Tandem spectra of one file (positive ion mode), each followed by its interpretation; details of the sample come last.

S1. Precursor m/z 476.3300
81.0704 10 C6H9+
83.0868 4
89.0611 4
93.0713 4
95.0859 9 C7H11+
98.9854 4
107.0858 6 C8H11+
109.1015 9 C8H13+
121.1015 6 C9H13+
123.1185 5
135.1187 6
147.1185 5
149.1343 5
163.1501 4
203.1824 4
235.0515 23 C12H12O3P+
236.0589 4
291.1139 46 C16H20O3P+
292.1227 7
311.2943 19
347.1766 100 C20H28O3P+
348.1803 25
403.2389 47 C24H36O3P+ (C4H11N lost)
404.2418 15
417.3437 5
447.3564 4
459.3104 20
460.3136 9
Call: [M+NH4]+ of C28H43O3P; best candidate, uncertain: bis(2,4-ditert-butylphenyl) hydrogen phosphite, CC(C)(C)c1ccc(OP(O)Oc2ccc(C(C)(C)C)cc2C(C)(C)C)c(C(C)(C)C)c1. Class: Benzene and substituted derivatives. Estimated probability 0.55. Observed at 6.0 min.
Structure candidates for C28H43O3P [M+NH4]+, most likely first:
bis(2,4-ditert-butylphenyl) hydrogen phosphite, CC(C)(C)c1ccc(OP(O)Oc2ccc(C(C)(C)C)cc2C(C)(C)C)c(C(C)(C)C)c1 0.55
not listed 0.45

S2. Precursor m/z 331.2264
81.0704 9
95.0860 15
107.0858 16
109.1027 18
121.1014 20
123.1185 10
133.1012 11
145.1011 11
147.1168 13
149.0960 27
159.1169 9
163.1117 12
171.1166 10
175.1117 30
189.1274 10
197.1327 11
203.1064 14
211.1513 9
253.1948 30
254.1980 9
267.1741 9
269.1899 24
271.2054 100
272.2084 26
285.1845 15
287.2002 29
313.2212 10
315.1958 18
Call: Neutral losses: C2H6O to 285.1845, C2H4O2 to 271.2054. Candidate ion formulas, none certain: C21H31O3+ 0.76. If C21H31O3+: fragment formulas: 315.1958 C20H27O3+, 287.2002 C19H27O2+, 285.1845 C19H25O2+, 271.2054 C19H27O+, 269.1899 C19H25O+, 267.1741 C19H23O+, 253.1948 C19H25+, 203.1064 C13H15O2+, 197.1327 C15H17+, 189.1274 C13H17O+, 175.1117 C12H15O+, 171.1166 C13H15+, 163.1117 C11H15O+, 159.1169 C12H15+, 149.0960 C10H13O+, 147.1168 C11H15+, 145.1011 C11H13+, 133.1012 C10H13+, 121.1014 C9H13+, 107.0858 C8H11+, 95.0860 C7H11+, 81.0704 C6H9+. Observed at 5.8 min.

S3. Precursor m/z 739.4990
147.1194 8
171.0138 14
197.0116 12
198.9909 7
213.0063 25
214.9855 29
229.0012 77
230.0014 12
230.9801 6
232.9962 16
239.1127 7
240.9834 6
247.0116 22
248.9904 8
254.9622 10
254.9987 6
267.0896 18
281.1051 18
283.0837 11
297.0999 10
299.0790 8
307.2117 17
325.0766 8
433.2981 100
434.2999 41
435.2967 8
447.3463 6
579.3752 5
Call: Candidate ion formulas, none certain: C40H72N2O8P+ 0.08. Observed at 6.0 min.

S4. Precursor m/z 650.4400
81.0705 20 C6H9+
95.0860 27 C7H11+
107.0858 25 C8H11+
109.1015 35 C8H13+
121.1013 26 C9H13+
123.1170 26 C9H15+
133.1011 36 C10H13+
135.1167 20 C10H15+
145.1009 21 C11H13+
147.1167 29 C11H15+
149.0962 18 C10H13O+
155.0854 18 C12H11+
159.1168 25 C12H15+
171.1165 20 C13H15+
173.1324 76 C13H17+
187.1115 23 C13H15O+
201.1634 21 C15H21+
209.1198 28 C15H15N+•
211.1480 50 C16H19+
253.1947 81 C19H25+
255.2106 43 C19H27+
269.1898 34 C19H25O+
271.2053 50 C19H27O+
299.2002 97 C20H27O2+
301.2156 100 C20H29O2+
313.1848 20
315.1952 72 C20H27O3+
317.2109 92 C20H29O3+
Call: Best ion formula, uncertain: C40H60NO6+. Estimated probability 0.57. Observed at 5.7 min.

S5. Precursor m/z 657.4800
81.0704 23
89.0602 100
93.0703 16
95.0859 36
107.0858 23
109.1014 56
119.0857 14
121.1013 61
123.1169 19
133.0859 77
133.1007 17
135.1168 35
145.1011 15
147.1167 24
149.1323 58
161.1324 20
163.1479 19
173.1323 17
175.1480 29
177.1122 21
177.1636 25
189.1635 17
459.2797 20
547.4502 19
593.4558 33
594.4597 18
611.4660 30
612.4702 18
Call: Small ions: 173.1323 C13H17+, 163.1479 C12H19+, 161.1324 C12H17+, 149.1323 C11H17+, 147.1167 C11H15+, 145.1011 C11H13+, 135.1168 C10H15+, 133.1007 C10H13+, 123.1169 C9H15+, 121.1013 C9H13+, 119.0857 C9H11+, 109.1014 C8H13+, 107.0858 C8H11+, 95.0859 C7H11+, 93.0703 C7H9+, 89.0602 C4H9O2+, 81.0704 C6H9+. Commonly read as 89.0602 (polyethylene glycol unit), though other structures fit. Observed at 5.5 min.

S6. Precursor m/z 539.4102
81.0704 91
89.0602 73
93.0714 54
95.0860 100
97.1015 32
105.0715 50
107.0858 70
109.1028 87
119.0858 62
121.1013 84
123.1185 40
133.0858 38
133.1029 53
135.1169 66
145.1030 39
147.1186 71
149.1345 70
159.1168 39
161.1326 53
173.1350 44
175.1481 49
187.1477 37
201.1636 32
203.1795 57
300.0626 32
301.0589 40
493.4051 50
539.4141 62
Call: Neutral losses: CH2O2 to 493.4051. Small ions: 161.1326 C12H17+, 159.1168 C12H15+, 135.1169 C10H15+, 121.1013 C9H13+, 119.0858 C9H11+, 107.0858 C8H11+, 97.1015 C7H13+, 95.0860 C7H11+, 89.0602 C4H9O2+, 81.0704 C6H9+. Commonly read as 89.0602 (polyethylene glycol unit), though other structures fit. Observed at 5.9 min.

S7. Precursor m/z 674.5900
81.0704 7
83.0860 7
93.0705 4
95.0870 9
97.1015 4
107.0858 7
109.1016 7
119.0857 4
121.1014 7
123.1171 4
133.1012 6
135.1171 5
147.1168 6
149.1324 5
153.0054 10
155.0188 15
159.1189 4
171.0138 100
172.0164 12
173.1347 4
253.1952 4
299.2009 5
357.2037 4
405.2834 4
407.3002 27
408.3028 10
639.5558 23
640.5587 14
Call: Neutral losses: H2O + NH3 to 639.5558. Candidate ion formulas, none certain: C43H80NO2S+ 0.61. If C43H80NO2S+: assigned ions: 639.5558 C43H75OS+, 407.3002 C25H43O2S+, 299.2009 C20H27O2+, 253.1952 C19H25+, 149.1324 C11H17+, 147.1168 C11H15+, 135.1171 C10H15+, 133.1012 C10H13+, 121.1014 C9H13+, 119.0857 C9H11+, 109.1016 C8H13+, 107.0858 C8H11+, 97.1015 C7H13+, 93.0705 C7H9+, 83.0860 C6H11+, 81.0704 C6H9+. Observed at 5.9 min.

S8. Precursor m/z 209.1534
79.0548 16 C6H7+
81.0704 73 C6H9+
83.0861 13 C6H11+
86.0605 7
91.0547 10 C7H7+
93.0703 29 C7H9+
95.0859 75 C7H11+
97.0652 13 C6H9O+
107.0858 36 C8H11+
109.1015 20 C8H13+
111.0807 10 C7H11O+ (C6H10O lost)
114.0916 13
119.0858 7 C9H11+ (C4H10O2 lost)
121.1014 14 C9H13+ (C4H8O2 lost)
131.0855 23 C10H11+ (C3H10O2 lost)
133.1012 12 C10H13+ (C3H8O2 lost)
147.1166 12 C11H15+ (C2H6O2 lost)
149.0961 11 C10H13O+ (C3H8O lost)
149.1324 22 C11H17+ (C2H4O2 lost)
150.0660 30
163.1480 14 C12H19+ (CH2O2 lost)
166.1228 8
168.0766 100
173.1324 54 C13H17+ (2 H2O lost)
174.1358 13
191.1430 25 C13H19O+ (H2O lost)
192.1473 8
209.1533 55 C13H21O2+ precursor
Call: Ion formula C13H21O2+; adduct and structure open. Estimated probability 1.00. Observed at 5.8 min.

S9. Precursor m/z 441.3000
81.0705 84 C6H9+
83.0861 81 C6H11+
93.0713 52
95.0860 100 C7H11+
97.1016 34 C7H13+
105.0714 29
107.0858 60 C8H11+
109.1027 89
119.0871 38
121.1013 62 C9H13+
123.1169 46 C9H15+
133.1012 43 C10H13+
135.1168 72 C10H15+
145.1012 40 C11H13+
147.1168 49 C11H15+
149.1324 61 C11H17+
159.1168 25 C12H15+
161.1326 26 C12H17+
163.1503 25
165.0909 44 C10H13O2+
173.1323 24 C13H17+
175.1479 23 C13H19+
177.1636 25 C13H21+
187.1479 30 C14H19+
315.2318 57 C21H31O2+
397.3482 50
423.3245 41
425.3454 41
Call: Best ion formula, uncertain: C28H41O4+. This ion alone may not settle the call. Estimated probability 0.54. Observed at 5.8 min.

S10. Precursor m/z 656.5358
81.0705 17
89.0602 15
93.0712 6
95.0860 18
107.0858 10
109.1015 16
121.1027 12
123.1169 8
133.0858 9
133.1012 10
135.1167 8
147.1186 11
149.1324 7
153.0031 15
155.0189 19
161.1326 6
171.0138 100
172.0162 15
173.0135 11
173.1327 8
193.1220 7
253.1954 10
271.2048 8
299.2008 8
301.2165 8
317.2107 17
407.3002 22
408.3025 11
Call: Small ions: 173.1327 C13H17+, 161.1326 C12H17+, 149.1324 C11H17+, 135.1167 C10H15+, 133.1012 C10H13+, 123.1169 C9H15+, 109.1015 C8H13+, 107.0858 C8H11+, 95.0860 C7H11+, 89.0602 C4H9O2+, 81.0705 C6H9+. Observed at 5.9 min.

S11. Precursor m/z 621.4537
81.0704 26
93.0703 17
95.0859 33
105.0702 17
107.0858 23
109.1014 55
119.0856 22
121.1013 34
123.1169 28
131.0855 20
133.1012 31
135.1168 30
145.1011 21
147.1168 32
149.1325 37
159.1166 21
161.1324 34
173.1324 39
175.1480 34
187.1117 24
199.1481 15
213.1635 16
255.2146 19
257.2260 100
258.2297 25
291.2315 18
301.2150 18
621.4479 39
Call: Small ions: 173.1324 C13H17+, 161.1324 C12H17+, 159.1166 C12H15+, 149.1325 C11H17+, 147.1168 C11H15+, 145.1011 C11H13+, 135.1168 C10H15+, 133.1012 C10H13+, 131.0855 C10H11+, 123.1169 C9H15+, 121.1013 C9H13+, 119.0856 C9H11+, 109.1014 C8H13+, 107.0858 C8H11+, 105.0702 C8H9+, 95.0859 C7H11+, 93.0703 C7H9+, 81.0704 C6H9+. Candidate ion formulas, none certain: C33H65O10+ 0.32; C40H61O5+ 0.18. Observed at 5.6 min.

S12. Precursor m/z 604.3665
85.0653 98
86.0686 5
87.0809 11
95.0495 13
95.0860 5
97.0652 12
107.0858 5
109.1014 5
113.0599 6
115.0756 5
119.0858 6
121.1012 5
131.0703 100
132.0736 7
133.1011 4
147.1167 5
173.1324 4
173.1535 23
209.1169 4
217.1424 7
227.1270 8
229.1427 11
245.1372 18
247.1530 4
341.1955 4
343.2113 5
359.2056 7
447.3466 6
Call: Small ions: 121.1012 C9H13+, 119.0858 C9H11+, 113.0599 C6H9O2+, 97.0652 C6H9O+, 95.0495 C6H7O+, 87.0809 C5H11O+, 85.0653 C5H9O+. Candidate ion formulas, none certain: C28H55NNaO11+ 0.09; C34H54NO6S+ 0.08. Observed at 5.6 min.

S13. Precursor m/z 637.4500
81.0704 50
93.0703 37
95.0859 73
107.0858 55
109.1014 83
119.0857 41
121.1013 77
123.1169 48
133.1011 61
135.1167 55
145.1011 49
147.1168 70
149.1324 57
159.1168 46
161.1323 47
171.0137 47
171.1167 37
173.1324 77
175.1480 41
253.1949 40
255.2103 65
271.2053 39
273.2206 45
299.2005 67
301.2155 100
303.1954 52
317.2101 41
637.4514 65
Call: Small ions: 173.1324 C13H17+, 171.1167 C13H15+, 161.1323 C12H17+, 159.1168 C12H15+, 149.1324 C11H17+, 147.1168 C11H15+, 145.1011 C11H13+, 135.1167 C10H15+, 133.1011 C10H13+, 123.1169 C9H15+, 121.1013 C9H13+, 119.0857 C9H11+, 109.1014 C8H13+, 107.0858 C8H11+, 95.0859 C7H11+, 93.0703 C7H9+, 81.0704 C6H9+. Observed at 5.5 min.

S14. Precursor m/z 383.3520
81.0704 43 C6H9+
83.0861 100 C6H11+
85.1017 19 C6H13+
93.0712 14
95.0860 44 C7H11+
97.1016 94 C7H13+
107.0858 18 C8H11+
109.1014 38 C8H13+
111.1171 50 C8H15+
119.0869 11
121.1013 22 C9H13+
123.1171 18 C9H15+
125.0976 12
125.1327 25 C9H17+
128.1087 9
133.1028 12
135.1186 25
139.1132 13
146.1194 26
147.1186 11
149.1326 20 C11H17+
153.1290 13
163.1505 19
177.1664 14
265.2564 12
338.3476 19
365.3416 38 C24H45O2+ (H2O lost)
366.3510 11
Call: Ion formula C24H47O3+; adduct and structure open. A better scan would help confirm this. Estimated probability 0.95. Observed at 5.9 min.

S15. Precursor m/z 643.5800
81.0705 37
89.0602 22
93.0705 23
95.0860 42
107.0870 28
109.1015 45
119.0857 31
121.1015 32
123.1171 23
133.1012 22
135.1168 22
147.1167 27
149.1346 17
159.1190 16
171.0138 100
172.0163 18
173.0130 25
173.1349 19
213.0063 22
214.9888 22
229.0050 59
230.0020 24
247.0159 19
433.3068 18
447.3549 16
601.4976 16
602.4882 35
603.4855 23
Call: Small ions: 147.1167 C11H15+, 135.1168 C10H15+, 133.1012 C10H13+, 123.1171 C9H15+, 121.1015 C9H13+, 119.0857 C9H11+, 109.1015 C8H13+, 95.0860 C7H11+, 93.0705 C7H9+, 89.0602 C4H9O2+, 81.0705 C6H9+. Commonly read as 89.0602 (polyethylene glycol unit), though other structures fit. Observed at 6.0 min.

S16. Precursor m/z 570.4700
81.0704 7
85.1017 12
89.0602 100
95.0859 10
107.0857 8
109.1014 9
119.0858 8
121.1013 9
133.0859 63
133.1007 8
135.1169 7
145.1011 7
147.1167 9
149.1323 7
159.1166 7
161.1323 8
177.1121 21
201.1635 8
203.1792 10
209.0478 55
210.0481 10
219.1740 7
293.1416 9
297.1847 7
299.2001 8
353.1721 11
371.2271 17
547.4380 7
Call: Small ions: 161.1323 C12H17+, 159.1166 C12H15+, 149.1323 C11H17+, 147.1167 C11H15+, 145.1011 C11H13+, 135.1169 C10H15+, 133.1007 C10H13+, 121.1013 C9H13+, 119.0858 C9H11+, 109.1014 C8H13+, 107.0857 C8H11+, 95.0859 C7H11+, 89.0602 C4H9O2+, 85.1017 C6H13+, 81.0704 C6H9+. Commonly read as 89.0602 (polyethylene glycol unit), though other structures fit. Observed at 5.6 min.

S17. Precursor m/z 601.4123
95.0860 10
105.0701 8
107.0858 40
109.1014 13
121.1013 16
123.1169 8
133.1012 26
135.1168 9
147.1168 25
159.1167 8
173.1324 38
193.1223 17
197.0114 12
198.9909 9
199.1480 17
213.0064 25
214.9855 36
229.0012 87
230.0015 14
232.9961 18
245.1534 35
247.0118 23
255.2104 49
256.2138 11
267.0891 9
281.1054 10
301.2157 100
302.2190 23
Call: Small ions: 173.1324 C13H17+, 159.1167 C12H15+, 147.1168 C11H15+, 135.1168 C10H15+, 133.1012 C10H13+, 123.1169 C9H15+, 121.1013 C9H13+, 109.1014 C8H13+, 107.0858 C8H11+, 105.0701 C8H9+, 95.0860 C7H11+. Observed at 5.9 min.

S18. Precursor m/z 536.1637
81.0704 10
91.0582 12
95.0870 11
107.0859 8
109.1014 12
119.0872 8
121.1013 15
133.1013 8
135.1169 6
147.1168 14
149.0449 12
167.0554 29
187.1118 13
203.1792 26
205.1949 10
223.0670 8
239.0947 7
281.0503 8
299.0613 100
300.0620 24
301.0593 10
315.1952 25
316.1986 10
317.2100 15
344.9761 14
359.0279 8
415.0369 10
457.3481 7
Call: Likely siloxane background ion. A better scan would help confirm this. Estimated probability 0.93. Observed at 5.9 min.

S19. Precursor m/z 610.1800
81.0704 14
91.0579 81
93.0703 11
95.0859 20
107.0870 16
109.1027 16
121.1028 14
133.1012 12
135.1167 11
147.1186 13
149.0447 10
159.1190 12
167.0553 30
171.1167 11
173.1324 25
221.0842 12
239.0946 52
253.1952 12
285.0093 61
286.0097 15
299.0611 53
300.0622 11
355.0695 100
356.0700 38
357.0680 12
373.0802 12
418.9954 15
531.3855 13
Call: Likely siloxane background ion. Estimated probability 0.95. Observed at 5.8 min.

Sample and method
Organism listed for the study: Homo sapiens
Instrument: Q Exactive
Preparation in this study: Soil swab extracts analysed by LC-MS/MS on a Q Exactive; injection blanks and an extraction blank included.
Sample metadata: setting: pine forest; health: pre rupture; time: 2 days since placement; treatment: corpse decomposition; material: soil beneath corpse left hip
Study: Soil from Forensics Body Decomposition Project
